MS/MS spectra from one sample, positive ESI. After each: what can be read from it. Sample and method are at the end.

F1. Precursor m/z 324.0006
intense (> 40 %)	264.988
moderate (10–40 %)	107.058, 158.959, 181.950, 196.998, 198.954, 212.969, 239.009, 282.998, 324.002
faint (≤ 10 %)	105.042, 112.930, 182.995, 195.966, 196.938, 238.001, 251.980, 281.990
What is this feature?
Ranked ion formulas (unconfirmed): C10H11ClF3KNO3+ 0.11. It comes off at 0.4 min.

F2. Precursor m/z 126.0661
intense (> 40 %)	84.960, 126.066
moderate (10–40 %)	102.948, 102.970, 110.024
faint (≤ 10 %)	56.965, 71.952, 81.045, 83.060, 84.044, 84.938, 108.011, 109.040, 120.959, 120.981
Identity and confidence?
Ion C5H8N3O+, likely [M+H]+ of C5H7N3O; structure open. Some main peaks are unassigned, so the spectrum may be mixed. It comes off at 0.5 min.

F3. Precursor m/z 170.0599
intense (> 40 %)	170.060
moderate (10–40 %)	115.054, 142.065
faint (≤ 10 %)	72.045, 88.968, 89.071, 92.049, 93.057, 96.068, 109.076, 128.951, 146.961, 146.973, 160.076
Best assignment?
Tentatively Indoleacrylic acid, O=C(O)C=Cc1c[nH]c2ccccc12 (C11H9NO2, [M+H-H2O]+). Confidence 0.60. It comes off at 0.9 min.
Possible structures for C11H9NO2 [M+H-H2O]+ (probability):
  Indoleacrylic acid, O=C(O)C=Cc1c[nH]c2ccccc12, p=0.60
  3-amino-2-naphthoic acid, Nc1cc2ccccc2cc1C(=O)O, p=0.08
  none of these, p=0.32
Assigned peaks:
  m/z 170.060 precursor
  m/z 142.065 C10H8N+ (CO lost)
  m/z 115.054 C9H7+ (C2HNO lost)

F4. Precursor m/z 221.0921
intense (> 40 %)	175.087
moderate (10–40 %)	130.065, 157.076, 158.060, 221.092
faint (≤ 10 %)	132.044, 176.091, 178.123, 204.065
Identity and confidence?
Tentatively Oxindolylalanine, NC(CC1C(=O)Nc2ccccc21)C(=O)O (C11H12N2O3, [M+H]+). Confidence 0.64. It comes off at 0.9 min.
Possible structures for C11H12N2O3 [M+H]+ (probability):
  Oxindolylalanine, NC(CC1C(=O)Nc2ccccc21)C(=O)O, p=0.64
  O=C(O)C1CC2c3ccccc3NOC2N1, p=0.04
  2-(3-amino-2-oxo-3,4-dihydro-1H-quinolin-4-yl)acetic acid, NC1C(=O)Nc2ccccc2C1CC(=O)O, p=0.04
  O=C(O)C1CC2(O)c3ccccc3NC2N1, p=0.03
  none of these, p=0.25
Assigned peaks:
  m/z 221.092 precursor
  m/z 204.065 C11H10NO3+ (NH3 lost)
  m/z 175.087 C10H11N2O+ (CH2O2 lost)
  m/z 158.060 C10H8NO+ (CH5NO2 lost)
  m/z 157.076 C10H9N2+ (CH2O2 + H2O lost)
  m/z 132.044 C8H6NO+ (C3H7NO2 lost)
  m/z 130.065 C9H8N+ (C2H5NO3 lost)

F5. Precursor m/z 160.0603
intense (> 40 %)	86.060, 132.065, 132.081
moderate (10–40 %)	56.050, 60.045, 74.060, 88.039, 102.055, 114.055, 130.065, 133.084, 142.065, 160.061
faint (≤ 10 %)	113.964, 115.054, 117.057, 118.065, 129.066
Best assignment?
Composition C6H10NO4+; not identified further. Possibly formed in the source. Confidence 0.99. It comes off at 0.9 min.
Assigned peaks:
  m/z 160.061 precursor
  m/z 132.065 C5H10NO3+ (CO lost)
  m/z 114.055 C5H8NO2+ (CH2O2 lost)
  m/z 102.055 C4H8NO2+ (C2H2O2 lost)
  m/z 88.039 C3H6NO2+ (C3H4O2 lost)
  m/z 86.060 C4H8NO+ (C2H2O3 lost)
  m/z 74.060 C3H8NO+ (C3H2O3 lost)
  m/z 60.045 C2H6NO+ (C4H4O3 lost)
  m/z 56.050 C3H6N+ (C3H4O4 lost)

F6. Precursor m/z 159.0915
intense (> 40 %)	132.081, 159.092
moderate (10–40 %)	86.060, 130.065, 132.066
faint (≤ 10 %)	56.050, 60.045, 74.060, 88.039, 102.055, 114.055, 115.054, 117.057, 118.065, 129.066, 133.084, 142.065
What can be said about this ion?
Ion C10H11N2+, likely [M+H]+ of C10H10N2; structure open. Confidence 0.74. It comes off at 0.9 min.
Possible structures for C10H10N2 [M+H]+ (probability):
  1,2,3,4-tetrahydropyrrolo[2,3-b]indole, c1ccc2c3c([nH]c2c1)NCC3, p=0.07
  3-(aziridin-2-yl)-1H-indole, c1ccc2c(C3CN3)c[nH]c2c1, p=0.05
  2-(1H-indol-3-yl)ethanimine, N=CCc1c[nH]c2ccccc12, p=0.04
  none of these, p=0.84
Assigned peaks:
  m/z 159.092 precursor
  m/z 142.065 C10H8N+ (NH3 lost)
  m/z 132.081 C9H10N+ (HCN lost)
  m/z 130.065 C9H8N+ (CH3N lost)
  m/z 118.065 C8H8N+ (C2H3N lost)
  m/z 115.054 C9H7+ (CH4N2 lost)
  m/z 56.050 C3H6N+ (C7H5N lost)

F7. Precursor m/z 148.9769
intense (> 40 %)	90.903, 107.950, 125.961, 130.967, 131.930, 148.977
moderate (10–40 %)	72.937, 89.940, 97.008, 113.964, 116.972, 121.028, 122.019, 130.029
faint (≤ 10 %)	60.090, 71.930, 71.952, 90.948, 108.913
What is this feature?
Likely inorganic or metal-containing ion. Confidence 0.80. It comes off at 1.2 min.

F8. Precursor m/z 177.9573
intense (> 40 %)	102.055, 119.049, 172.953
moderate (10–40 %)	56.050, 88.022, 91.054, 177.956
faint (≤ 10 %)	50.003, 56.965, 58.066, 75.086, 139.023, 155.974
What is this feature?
Unknown. It comes off at 1.5 min.

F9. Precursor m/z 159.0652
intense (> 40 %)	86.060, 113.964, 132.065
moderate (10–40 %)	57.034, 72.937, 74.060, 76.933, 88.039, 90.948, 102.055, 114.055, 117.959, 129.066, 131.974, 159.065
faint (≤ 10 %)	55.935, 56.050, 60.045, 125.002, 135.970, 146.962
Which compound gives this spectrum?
Best ion formula, uncertain: C7H11O4+. The call may need more than this one scan. Some main peaks are unassigned, so the spectrum may be mixed. It comes off at 1.5 min.

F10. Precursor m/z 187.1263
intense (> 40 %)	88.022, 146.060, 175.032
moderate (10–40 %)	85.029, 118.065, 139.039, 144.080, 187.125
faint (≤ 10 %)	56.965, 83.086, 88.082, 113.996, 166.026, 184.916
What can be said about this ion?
Best ion formula, uncertain: C9H19N2S+. The call may need more than this one scan. Some main peaks are unassigned, so the spectrum may be mixed. It comes off at 1.7 min.

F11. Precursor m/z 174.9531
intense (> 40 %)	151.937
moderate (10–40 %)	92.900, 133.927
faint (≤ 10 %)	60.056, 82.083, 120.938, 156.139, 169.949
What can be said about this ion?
Likely inorganic or metal-containing ion. Confidence 0.80. It comes off at 2.0 min.

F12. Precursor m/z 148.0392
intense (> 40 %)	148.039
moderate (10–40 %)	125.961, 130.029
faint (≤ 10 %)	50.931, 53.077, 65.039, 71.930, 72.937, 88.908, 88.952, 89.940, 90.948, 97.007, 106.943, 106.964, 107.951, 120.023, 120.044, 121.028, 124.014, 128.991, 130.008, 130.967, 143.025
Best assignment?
Ion C8H6NO2+, likely [M+H]+ of C8H5NO2; structure open. It comes off at 2.0 min.

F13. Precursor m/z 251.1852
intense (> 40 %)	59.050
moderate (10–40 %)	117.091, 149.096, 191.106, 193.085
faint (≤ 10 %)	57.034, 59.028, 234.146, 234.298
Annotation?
Tentatively Tetrapropylene glycol, CC(O)COC(C)COC(C)COC(C)CO (C12H26O5, [M+H]+). Confidence 0.60. It comes off at 2.9 min.
Possible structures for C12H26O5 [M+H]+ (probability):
  Tetrapropylene glycol, CC(O)COC(C)COC(C)COC(C)CO, p=0.60
  CC(O)COC(C)COCC(C)OCC(C)O, p=0.05
  3-[3-[3-(3-hydroxypropoxy)propoxy]propoxy]propan-1-ol, OCCCOCCCOCCCOCCCO, p=0.04
  1-[2-[2-(2-hydroxypropoxy)propoxy]propoxy]propan-2-ol, CC(O)COCC(C)OCC(C)OCC(C)O, p=0.03
  CC(O)COCC(C)OC(C)COCC(C)O, p=0.03
  none of these, p=0.25
Assigned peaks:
  m/z 149.096 C10H13O+ (C2H14O4 lost)
  m/z 117.091 C6H13O2+ (C6H14O3 lost)
  m/z 59.050 C3H7O+ (C9H20O4 lost)
  m/z 57.034 C3H5O+ (C9H22O4 lost)

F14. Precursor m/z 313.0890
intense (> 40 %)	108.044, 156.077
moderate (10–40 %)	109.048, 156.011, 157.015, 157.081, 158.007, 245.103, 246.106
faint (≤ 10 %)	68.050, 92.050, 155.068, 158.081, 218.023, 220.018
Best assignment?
Composition C12H18NaO8+; not identified further. A better scan would help confirm this. It comes off at 3.6 min.

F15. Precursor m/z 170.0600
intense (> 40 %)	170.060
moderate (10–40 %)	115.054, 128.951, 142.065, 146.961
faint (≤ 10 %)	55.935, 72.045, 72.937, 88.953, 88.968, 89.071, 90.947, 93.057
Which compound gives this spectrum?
Composition C11H8NO+; not identified further. It comes off at 3.7 min.

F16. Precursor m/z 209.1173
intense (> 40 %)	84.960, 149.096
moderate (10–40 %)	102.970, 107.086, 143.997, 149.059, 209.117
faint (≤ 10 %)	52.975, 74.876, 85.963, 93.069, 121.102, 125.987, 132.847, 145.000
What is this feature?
Composition C12H17O3+; not identified further. It comes off at 4.4 min.

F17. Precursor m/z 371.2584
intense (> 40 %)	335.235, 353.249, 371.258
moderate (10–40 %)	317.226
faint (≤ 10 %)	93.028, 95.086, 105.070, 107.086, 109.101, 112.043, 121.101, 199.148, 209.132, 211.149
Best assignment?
Composition C24H35O3+; not identified further. It comes off at 4.6 min.

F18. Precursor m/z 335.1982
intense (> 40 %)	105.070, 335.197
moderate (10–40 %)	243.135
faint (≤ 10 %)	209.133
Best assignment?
Ion C19H23N6+, likely [M+H]+ of C19H22N6; structure open. A better scan would help confirm this. Confidence 0.88. It comes off at 4.6 min.
Possible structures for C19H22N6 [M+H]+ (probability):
  2-N,4-N-bis(2-phenylethyl)-1,3,5-triazine-2,4,6-triamine, Nc1nc(NCCc2ccccc2)nc(NCCc2ccccc2)n1, p=0.04
  Cc1ccccc1CNc1nc(N)nc(NCc2ccccc2C)n1 (in silico), p=0.04
  Cc1ccc(CNc2nc(N)nc(NCc3ccc(C)cc3)n2)cc1 (in silico), p=0.03
  none of these, p=0.89
Assigned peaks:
  m/z 335.197 precursor
  m/z 243.135 C12H15N6+ (C7H8 lost)
  m/z 105.070 C8H9+

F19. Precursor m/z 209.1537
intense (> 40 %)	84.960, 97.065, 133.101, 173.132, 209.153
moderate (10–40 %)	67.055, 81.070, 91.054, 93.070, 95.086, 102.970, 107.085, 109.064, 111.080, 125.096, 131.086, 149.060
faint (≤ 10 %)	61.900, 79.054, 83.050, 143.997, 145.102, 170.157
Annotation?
Composition C13H21O2+; not identified further. Confidence 0.99. It comes off at 4.6 min.
Assigned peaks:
  m/z 209.153 precursor
  m/z 173.132 C13H17+ (2 H2O lost)
  m/z 145.102 C11H13+ (C2H8O2 lost)
  m/z 133.101 C10H13+ (C3H8O2 lost)
  m/z 131.086 C10H11+ (C3H10O2 lost)
  m/z 125.096 C8H13O+ (C5H8O lost)
  m/z 111.080 C7H11O+ (C6H10O lost)
  m/z 109.064 C7H9O+ (C6H12O lost)
  m/z 107.085 C8H11+ (C5H10O2 lost)
  m/z 97.065 C6H9O+ (C7H12O lost)
  m/z 95.086 C7H11+ (C6H10O2 lost)
  m/z 93.070 C7H9+ (C6H12O2 lost)
  m/z 91.054 C7H7+ (C6H14O2 lost)
  m/z 83.050 C5H7O+ (C8H14O lost)
  m/z 81.070 C6H9+ (C7H12O2 lost)
  m/z 79.054 C6H7+ (C7H14O2 lost)
  m/z 67.055 C5H7+ (C8H14O2 lost)

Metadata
Organism: Rattus norvegicus
Acquired on: Q Exactive
Preparation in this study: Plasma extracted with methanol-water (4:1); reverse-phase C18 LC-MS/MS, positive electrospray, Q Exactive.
Sample: time: day 60; extract: methanol-water (4:1); strain: Sprague-Dawley; treatment: prebiotic diet; material: blood plasma; latitude and longitude as deposited: 40.10 N, 102.50 W; method: C18 reverse phase, positive mode, Q Exactive; light cycle: normal light-dark
Project: ONR Primary - Rat - plasma
